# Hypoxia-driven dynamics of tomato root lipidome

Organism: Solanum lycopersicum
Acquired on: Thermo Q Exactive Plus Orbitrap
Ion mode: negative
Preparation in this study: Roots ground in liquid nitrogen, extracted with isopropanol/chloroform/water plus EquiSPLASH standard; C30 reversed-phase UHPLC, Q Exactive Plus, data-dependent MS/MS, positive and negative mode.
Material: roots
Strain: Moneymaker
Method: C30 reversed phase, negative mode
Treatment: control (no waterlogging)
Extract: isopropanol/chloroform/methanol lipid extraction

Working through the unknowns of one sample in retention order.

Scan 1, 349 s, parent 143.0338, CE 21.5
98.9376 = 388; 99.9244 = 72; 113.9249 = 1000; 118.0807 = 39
Likely inorganic or metal-containing ion. (p = 0.80) The spectrum may be mixed.

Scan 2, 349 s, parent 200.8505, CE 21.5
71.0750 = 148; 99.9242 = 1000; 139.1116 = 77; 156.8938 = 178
Likely inorganic or metal-containing ion. A better scan would help confirm this. (p = 0.78) The spectrum may be mixed.

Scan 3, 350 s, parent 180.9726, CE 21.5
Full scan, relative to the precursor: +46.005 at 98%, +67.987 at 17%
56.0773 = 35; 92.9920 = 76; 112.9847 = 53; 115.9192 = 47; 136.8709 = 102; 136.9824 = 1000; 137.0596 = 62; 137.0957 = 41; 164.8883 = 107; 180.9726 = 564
Likely inorganic or metal-containing ion. (p = 0.80)

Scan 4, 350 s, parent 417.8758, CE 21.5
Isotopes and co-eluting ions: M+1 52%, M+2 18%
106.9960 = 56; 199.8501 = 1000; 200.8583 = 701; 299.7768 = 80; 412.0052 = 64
Likely inorganic or metal-containing ion. (p = 0.80)

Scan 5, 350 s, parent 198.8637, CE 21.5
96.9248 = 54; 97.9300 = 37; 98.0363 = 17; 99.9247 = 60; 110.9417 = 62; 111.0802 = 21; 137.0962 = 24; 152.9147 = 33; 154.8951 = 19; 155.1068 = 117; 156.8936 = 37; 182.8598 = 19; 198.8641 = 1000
Likely inorganic or metal-containing ion. (p = 0.80) The spectrum may be mixed.

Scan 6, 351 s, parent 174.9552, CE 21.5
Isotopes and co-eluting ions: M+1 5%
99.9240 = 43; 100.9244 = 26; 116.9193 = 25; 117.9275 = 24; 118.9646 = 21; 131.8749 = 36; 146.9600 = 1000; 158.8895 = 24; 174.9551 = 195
Likely inorganic or metal-containing ion. (p = 0.80)

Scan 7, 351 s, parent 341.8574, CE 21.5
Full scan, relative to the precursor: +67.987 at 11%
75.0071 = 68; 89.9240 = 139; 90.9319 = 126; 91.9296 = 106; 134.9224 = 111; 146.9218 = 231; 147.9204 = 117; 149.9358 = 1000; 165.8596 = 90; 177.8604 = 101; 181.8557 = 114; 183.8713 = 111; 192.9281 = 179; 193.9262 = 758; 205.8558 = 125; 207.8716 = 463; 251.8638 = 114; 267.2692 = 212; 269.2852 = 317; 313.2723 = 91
Likely inorganic or metal-containing ion. (p = 0.80)

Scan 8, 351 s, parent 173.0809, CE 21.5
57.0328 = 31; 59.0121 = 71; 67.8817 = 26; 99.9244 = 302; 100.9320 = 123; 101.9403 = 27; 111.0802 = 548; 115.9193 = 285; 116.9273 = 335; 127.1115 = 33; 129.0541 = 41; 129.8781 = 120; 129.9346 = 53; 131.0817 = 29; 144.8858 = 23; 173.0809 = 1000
Likely inorganic or metal-containing ion. (p = 0.80)

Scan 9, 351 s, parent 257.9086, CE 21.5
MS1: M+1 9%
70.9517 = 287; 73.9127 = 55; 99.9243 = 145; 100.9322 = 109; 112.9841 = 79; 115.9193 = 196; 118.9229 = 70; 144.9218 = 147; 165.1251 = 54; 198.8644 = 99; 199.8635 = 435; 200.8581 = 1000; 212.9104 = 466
Likely inorganic or metal-containing ion. (p = 0.80)

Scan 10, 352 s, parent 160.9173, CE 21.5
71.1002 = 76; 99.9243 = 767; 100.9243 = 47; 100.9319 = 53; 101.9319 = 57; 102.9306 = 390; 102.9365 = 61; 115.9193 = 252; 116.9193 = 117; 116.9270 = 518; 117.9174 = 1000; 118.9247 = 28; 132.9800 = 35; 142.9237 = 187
Likely inorganic or metal-containing ion. (p = 0.80) The spectrum may be mixed.

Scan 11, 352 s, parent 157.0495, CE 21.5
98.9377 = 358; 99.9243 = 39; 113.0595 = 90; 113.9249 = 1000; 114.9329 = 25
Likely inorganic or metal-containing ion. (p = 0.80) The spectrum may be mixed.

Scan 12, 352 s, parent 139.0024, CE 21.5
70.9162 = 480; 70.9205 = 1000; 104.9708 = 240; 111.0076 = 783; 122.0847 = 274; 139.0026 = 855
Likely inorganic or metal-containing ion. A better scan would help confirm this. (p = 0.78)

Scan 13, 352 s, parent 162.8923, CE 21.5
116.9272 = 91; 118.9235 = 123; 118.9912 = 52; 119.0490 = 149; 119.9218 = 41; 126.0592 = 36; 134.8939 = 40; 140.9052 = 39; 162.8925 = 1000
Likely inorganic or metal-containing ion. A better scan would help confirm this. (p = 0.78) The spectrum may be mixed.

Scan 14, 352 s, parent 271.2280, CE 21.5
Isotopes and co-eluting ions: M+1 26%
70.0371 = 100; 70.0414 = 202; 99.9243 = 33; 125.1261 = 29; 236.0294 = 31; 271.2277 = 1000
Ion formula probably C16H31O3-. A better scan would help confirm this. (p = 0.74)

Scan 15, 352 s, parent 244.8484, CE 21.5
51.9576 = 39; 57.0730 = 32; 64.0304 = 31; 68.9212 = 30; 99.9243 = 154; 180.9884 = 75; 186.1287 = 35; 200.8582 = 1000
Likely inorganic or metal-containing ion. A better scan would help confirm this. (p = 0.78)

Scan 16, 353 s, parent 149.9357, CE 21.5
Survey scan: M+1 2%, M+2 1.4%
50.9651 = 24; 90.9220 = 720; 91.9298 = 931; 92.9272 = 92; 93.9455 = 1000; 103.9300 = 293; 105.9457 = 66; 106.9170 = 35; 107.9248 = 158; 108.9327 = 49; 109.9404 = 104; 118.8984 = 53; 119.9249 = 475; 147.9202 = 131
Likely inorganic or metal-containing ion. (p = 0.80)

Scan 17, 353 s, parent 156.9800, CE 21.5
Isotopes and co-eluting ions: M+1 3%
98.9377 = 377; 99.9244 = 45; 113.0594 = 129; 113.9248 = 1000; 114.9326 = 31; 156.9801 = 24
Likely inorganic or metal-containing ion. (p = 0.80)

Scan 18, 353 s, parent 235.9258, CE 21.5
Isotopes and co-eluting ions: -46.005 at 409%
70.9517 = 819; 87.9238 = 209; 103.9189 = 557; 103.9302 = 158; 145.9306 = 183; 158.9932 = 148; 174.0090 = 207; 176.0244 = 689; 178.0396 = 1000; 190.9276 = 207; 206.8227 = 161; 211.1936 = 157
Likely inorganic or metal-containing ion. A better scan would help confirm this. (p = 0.78)

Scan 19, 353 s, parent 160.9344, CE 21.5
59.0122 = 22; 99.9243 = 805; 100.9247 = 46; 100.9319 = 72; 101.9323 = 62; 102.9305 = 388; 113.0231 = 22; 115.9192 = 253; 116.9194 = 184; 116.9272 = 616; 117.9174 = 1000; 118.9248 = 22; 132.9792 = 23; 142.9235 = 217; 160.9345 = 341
Likely inorganic or metal-containing ion. (p = 0.80) The spectrum may be mixed.

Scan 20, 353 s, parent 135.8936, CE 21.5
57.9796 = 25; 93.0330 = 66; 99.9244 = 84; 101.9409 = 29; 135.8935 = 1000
Likely inorganic or metal-containing ion. (p = 0.65)

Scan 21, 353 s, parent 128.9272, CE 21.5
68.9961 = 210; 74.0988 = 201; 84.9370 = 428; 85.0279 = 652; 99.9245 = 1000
Likely inorganic or metal-containing ion. A better scan would help confirm this. (p = 0.78) The spectrum may be mixed.

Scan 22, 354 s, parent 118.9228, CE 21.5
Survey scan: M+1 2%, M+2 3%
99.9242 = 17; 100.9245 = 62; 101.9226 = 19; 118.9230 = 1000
Likely inorganic or metal-containing ion. (p = 0.80)
